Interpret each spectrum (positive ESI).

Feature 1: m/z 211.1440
70.065 68 C4H8N+
86.096 54 C5H12N+
98.060 16 C5H8NO+
114.091 9 C6H12NO+ loss of C5H7NO
138.128 12 C9H16N+ loss of C2H3NO2
183.149 18 C10H19N2O+ loss of CO
187.916 34
188.925 11
205.927 74
211.145 100 precursor
Assignment: Ion formula C11H19N2O2+; adduct and structure open. Class: Carboxylic acids and derivatives. (p = 0.99). Eluted at 1.3 min.

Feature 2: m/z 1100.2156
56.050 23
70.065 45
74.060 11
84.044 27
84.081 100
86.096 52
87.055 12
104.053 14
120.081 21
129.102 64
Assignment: Fragments with one fitting formula: 129.102 C6H13N2O+, 120.081 C8H10N+, 87.055 C3H7N2O+, 86.096 C5H12N+, 84.081 C5H10N+, 84.044 C4H6NO+, 74.060 C3H8NO+, 70.065 C4H8N+, 56.050 C3H6N+. Eluted at 4.6 min.

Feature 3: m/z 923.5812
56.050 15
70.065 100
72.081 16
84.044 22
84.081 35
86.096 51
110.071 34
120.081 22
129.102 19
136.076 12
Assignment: Fragments with one fitting formula: 136.076 C8H10NO+, 129.102 C6H13N2O+, 120.081 C8H10N+, 110.071 C5H8N3+, 86.096 C5H12N+, 84.081 C5H10N+, 84.044 C4H6NO+, 72.081 C4H10N+, 70.065 C4H8N+, 56.050 C3H6N+. Eluted at 4.9 min.

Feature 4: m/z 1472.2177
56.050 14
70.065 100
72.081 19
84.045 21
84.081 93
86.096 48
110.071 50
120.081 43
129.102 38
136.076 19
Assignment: Fragments with one fitting formula: 136.076 C8H10NO+, 129.102 C6H13N2O+, 120.081 C8H10N+, 110.071 C5H8N3+, 86.096 C5H12N+, 84.081 C5H10N+, 84.045 C4H6NO+, 72.081 C4H10N+, 70.065 C4H8N+, 56.050 C3H6N+. Eluted at 4.9 min.

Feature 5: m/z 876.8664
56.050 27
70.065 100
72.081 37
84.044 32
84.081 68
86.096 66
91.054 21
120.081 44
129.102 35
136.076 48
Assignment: Fragments with one fitting formula: 136.076 C8H10NO+, 129.102 C6H13N2O+, 120.081 C8H10N+, 91.054 C7H7+, 86.096 C5H12N+, 84.081 C5H10N+, 84.044 C4H6NO+, 72.081 C4H10N+, 70.065 C4H8N+, 56.050 C3H6N+. Eluted at 4.9 min.

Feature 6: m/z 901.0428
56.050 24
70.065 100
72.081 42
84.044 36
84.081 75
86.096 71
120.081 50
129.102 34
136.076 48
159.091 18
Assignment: Fragments with one fitting formula: 159.091 C10H11N2+, 136.076 C8H10NO+, 129.102 C6H13N2O+, 120.081 C8H10N+, 86.096 C5H12N+, 84.081 C5H10N+, 84.044 C4H6NO+, 72.081 C4H10N+, 70.065 C4H8N+, 56.050 C3H6N+. Eluted at 5.0 min.

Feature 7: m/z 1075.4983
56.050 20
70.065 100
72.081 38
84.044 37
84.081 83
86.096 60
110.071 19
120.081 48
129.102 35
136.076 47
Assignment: Fragments with one fitting formula: 136.076 C8H10NO+, 129.102 C6H13N2O+, 120.081 C8H10N+, 110.071 C5H8N3+, 86.096 C5H12N+, 84.081 C5H10N+, 84.044 C4H6NO+, 72.081 C4H10N+, 70.065 C4H8N+, 56.050 C3H6N+. Eluted at 5.0 min.

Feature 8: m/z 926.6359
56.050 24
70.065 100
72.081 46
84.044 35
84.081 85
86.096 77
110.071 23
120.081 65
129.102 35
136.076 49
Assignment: Fragments with one fitting formula: 136.076 C8H10NO+, 129.102 C6H13N2O+, 120.081 C8H10N+, 110.071 C5H8N3+, 86.096 C5H12N+, 84.081 C5H10N+, 84.044 C4H6NO+, 72.081 C4H10N+, 70.065 C4H8N+, 56.050 C3H6N+. Eluted at 5.0 min.

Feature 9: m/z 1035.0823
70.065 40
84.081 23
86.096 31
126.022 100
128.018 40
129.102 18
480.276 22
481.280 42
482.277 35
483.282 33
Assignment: Fragments with one fitting formula: 129.102 C6H13N2O+, 86.096 C5H12N+, 84.081 C5H10N+, 70.065 C4H8N+. Eluted at 5.2 min.

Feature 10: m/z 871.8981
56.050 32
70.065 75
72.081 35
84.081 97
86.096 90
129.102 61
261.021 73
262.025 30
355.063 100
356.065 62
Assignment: Fragments with one fitting formula: 129.102 C6H13N2O+, 86.096 C5H12N+, 84.081 C5H10N+, 72.081 C4H10N+, 70.065 C4H8N+, 56.050 C3H6N+. Eluted at 5.2 min.

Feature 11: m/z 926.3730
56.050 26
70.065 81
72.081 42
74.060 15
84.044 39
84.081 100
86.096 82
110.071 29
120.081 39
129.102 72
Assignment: Fragments with one fitting formula: 129.102 C6H13N2O+, 120.081 C8H10N+, 110.071 C5H8N3+, 86.096 C5H12N+, 84.081 C5H10N+, 84.044 C4H6NO+, 74.060 C3H8NO+, 72.081 C4H10N+, 70.065 C4H8N+, 56.050 C3H6N+. Eluted at 5.3 min.

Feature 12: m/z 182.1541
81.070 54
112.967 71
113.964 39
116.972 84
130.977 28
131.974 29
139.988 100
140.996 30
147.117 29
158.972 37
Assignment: Best ion formula, uncertain: C11H20NO+. Much of the strong signal is not assigned to this ion. Eluted at 7.6 min.

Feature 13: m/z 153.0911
79.054 84 C6H7+ loss of C3H6O2
81.070 30 C6H9+ loss of C3H4O2
89.002 87
93.070 58 C7H9+ loss of C2H4O2
98.007 100
107.086 57 C8H11+ loss of CH2O2
109.065 42 C7H9O+ loss of C2H4O
111.081 49 C7H11O+ loss of C2H2O
135.080 47 C9H11O+ loss of H2O
153.091 43 precursor
Assignment: Ion formula C9H13O2+; adduct and structure open. (p = 1.00). Eluted at 7.9 min.

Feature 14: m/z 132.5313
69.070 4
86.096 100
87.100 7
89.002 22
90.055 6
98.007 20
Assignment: Unassigned. Eluted at 8.4 min.

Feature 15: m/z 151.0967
79.028 8
81.955 7
89.060 100 C4H9O2+ (*CCOCCO)
103.096 8
110.071 9
111.079 7
134.071 15
134.860 8
151.097 10 precursor
Assignment: [M+H]+ of C6H14O4, probably Triethylene glycol, OCCOCCOCCO. Class: Organooxygen compounds. (p = 0.74). Eluted at 9.0 min.
Possible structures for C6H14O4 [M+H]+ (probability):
- Triethylene glycol, OCCOCCOCCO: 0.74
- something else: 0.26

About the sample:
Species: Mus musculus
Acquired on: Q Exactive
Material: gallbladder
Extract: 70% methanol
Study: BAAT knockout mouse metabolome
Keywords: Mouse, bile acid, BAAT
